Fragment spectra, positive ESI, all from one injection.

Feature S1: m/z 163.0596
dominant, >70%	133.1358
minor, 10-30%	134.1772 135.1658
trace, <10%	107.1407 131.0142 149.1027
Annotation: Best ion formula, uncertain: C6H11O5+. A better scan would help confirm this. Much of the strong signal is not assigned to this ion. Retention time: 643 s.

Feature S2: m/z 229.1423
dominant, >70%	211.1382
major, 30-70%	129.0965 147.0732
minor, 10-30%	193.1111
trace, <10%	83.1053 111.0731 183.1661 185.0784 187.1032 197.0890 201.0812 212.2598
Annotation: Best ion formula, uncertain: C12H21O4+. A better scan would help confirm this. Much of the strong signal is not assigned to this ion. Retention time: 643 s.

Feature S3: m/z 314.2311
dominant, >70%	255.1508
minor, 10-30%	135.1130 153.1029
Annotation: Best ion formula, uncertain: C17H32NO4+. A better scan would help confirm this. Much of the strong signal is not assigned to this ion. Retention time: 643 s.

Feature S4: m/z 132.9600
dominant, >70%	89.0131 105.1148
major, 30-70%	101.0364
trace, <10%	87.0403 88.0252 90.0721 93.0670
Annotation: Reads as inorganic or metal-containing ion. A better scan would help confirm this. Estimated probability 0.78. Retention time: 643 s.

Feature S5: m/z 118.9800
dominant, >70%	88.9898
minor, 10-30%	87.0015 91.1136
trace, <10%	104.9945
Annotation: Reads as inorganic or metal-containing ion. A better scan would help confirm this. Estimated probability 0.78. Retention time: 643 s.

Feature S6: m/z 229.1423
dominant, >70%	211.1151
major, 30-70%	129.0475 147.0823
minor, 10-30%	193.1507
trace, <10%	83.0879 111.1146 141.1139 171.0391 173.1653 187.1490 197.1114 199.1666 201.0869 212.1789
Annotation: Best ion formula, uncertain: C12H21O4+. A better scan would help confirm this. Much of the strong signal is not assigned to this ion. Retention time: 644 s.

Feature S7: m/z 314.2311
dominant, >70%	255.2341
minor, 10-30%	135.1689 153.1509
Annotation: Best ion formula, uncertain: C17H32NO4+. A better scan would help confirm this. Estimated probability 0.66. Retention time: 644 s.
Fragment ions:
- 255.2341 = C16H31O2+ loss of CHNO2

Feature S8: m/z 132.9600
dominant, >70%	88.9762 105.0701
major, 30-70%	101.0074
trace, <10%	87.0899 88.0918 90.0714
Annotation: Reads as inorganic or metal-containing ion. A better scan would help confirm this. Estimated probability 0.78. Retention time: 644 s.

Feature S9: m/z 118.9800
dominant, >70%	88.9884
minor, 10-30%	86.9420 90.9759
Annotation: Reads as inorganic or metal-containing ion. A better scan would help confirm this. Estimated probability 0.78. Retention time: 644 s.

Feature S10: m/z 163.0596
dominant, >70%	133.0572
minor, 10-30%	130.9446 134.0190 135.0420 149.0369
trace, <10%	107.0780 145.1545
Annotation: Best ion formula, uncertain: C6H11O5+. A better scan would help confirm this. Much of the strong signal is not assigned to this ion. Retention time: 644 s.

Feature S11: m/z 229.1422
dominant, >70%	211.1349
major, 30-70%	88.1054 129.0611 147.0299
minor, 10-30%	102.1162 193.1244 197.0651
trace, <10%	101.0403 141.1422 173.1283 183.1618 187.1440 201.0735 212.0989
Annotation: Best ion formula, uncertain: C12H21O4+. A better scan would help confirm this. Much of the strong signal is not assigned to this ion. Retention time: 645 s.

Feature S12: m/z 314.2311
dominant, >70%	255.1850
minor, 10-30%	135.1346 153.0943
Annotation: Best ion formula, uncertain: C17H32NO4+. A better scan would help confirm this. Estimated probability 0.65. Retention time: 645 s.

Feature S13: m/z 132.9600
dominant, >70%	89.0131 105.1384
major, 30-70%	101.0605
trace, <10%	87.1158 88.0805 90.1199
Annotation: Reads as inorganic or metal-containing ion. A better scan would help confirm this. Estimated probability 0.78. Retention time: 645 s.

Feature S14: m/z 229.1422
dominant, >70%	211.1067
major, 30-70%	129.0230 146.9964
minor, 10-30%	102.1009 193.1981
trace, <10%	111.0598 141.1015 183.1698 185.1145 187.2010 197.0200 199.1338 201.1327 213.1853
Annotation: Best ion formula, uncertain: C12H21O4+. A better scan would help confirm this. Much of the strong signal is not assigned to this ion. Retention time: 645 s.

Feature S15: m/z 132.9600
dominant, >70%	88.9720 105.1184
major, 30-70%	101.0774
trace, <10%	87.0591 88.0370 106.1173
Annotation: Reads as inorganic or metal-containing ion. A better scan would help confirm this. Estimated probability 0.78. Retention time: 646 s.

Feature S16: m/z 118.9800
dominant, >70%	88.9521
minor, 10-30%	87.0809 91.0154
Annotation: Reads as inorganic or metal-containing ion. A better scan would help confirm this. Estimated probability 0.78. Retention time: 646 s.

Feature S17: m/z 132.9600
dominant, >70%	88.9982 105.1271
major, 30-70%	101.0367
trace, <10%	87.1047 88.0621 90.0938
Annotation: Reads as inorganic or metal-containing ion. A better scan would help confirm this. Estimated probability 0.78. Retention time: 647 s.

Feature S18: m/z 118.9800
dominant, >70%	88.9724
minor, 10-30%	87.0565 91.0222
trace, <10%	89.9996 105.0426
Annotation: Reads as inorganic or metal-containing ion. A better scan would help confirm this. Estimated probability 0.78. Retention time: 647 s.

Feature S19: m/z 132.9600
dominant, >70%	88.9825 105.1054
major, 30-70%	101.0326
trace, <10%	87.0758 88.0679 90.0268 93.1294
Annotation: Reads as inorganic or metal-containing ion. A better scan would help confirm this. Estimated probability 0.78. Retention time: 648 s.

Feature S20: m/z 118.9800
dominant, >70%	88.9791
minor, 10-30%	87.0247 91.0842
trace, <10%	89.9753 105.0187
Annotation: Reads as inorganic or metal-containing ion. A better scan would help confirm this. Estimated probability 0.78. Retention time: 648 s.

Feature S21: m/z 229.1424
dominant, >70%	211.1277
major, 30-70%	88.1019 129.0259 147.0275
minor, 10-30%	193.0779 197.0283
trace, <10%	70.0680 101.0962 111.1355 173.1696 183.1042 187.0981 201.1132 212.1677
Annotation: Best ion formula, uncertain: C12H21O4+. A better scan would help confirm this. Much of the strong signal is not assigned to this ion. Retention time: 648 s.

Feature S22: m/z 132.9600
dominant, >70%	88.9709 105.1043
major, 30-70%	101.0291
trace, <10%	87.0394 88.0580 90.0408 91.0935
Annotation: Reads as inorganic or metal-containing ion. A better scan would help confirm this. Estimated probability 0.78. Retention time: 649 s.

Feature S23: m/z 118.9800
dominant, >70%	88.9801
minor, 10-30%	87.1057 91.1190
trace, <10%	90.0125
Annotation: Reads as inorganic or metal-containing ion. A better scan would help confirm this. Estimated probability 0.78. Retention time: 649 s.

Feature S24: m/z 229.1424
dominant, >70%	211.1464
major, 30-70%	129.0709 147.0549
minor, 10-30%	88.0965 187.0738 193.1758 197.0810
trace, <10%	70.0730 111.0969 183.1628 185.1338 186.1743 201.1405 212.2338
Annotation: Best ion formula, uncertain: C12H21O4+. A better scan would help confirm this. Much of the strong signal is not assigned to this ion. Retention time: 649 s.

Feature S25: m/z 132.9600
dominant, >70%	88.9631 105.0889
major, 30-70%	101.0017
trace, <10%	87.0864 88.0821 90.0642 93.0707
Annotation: Reads as inorganic or metal-containing ion. A better scan would help confirm this. Estimated probability 0.78. Retention time: 650 s.

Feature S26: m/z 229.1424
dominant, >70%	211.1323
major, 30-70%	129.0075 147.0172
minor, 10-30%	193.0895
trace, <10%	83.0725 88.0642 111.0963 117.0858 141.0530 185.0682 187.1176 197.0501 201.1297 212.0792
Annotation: The ion is C12H21O4+. A better scan would help confirm this. Estimated probability 0.91. Retention time: 650 s.
Fragment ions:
- 211.1323 = C12H19O3+ loss of H2O

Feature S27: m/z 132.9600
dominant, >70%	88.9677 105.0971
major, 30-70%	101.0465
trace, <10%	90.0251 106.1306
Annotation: Reads as inorganic or metal-containing ion. A better scan would help confirm this. Estimated probability 0.78. Retention time: 650 s.

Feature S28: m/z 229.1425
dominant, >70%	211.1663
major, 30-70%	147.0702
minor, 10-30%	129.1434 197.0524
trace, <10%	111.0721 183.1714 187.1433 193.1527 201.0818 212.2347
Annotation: The ion is C12H21O4+. A better scan would help confirm this. Much of the strong signal is not assigned to this ion. Retention time: 651 s.

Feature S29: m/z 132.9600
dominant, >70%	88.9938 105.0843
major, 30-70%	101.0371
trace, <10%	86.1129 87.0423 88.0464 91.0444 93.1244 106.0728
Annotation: Reads as inorganic or metal-containing ion. A better scan would help confirm this. Estimated probability 0.78. Retention time: 651 s.

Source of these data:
Sample origin: Homo sapiens
Acquired on: LTQ Orbitrap Velos (Thermo Scientific)
Study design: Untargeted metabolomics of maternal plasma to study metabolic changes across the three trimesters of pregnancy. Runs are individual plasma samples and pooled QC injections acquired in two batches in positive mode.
Material: maternal plasma
Project: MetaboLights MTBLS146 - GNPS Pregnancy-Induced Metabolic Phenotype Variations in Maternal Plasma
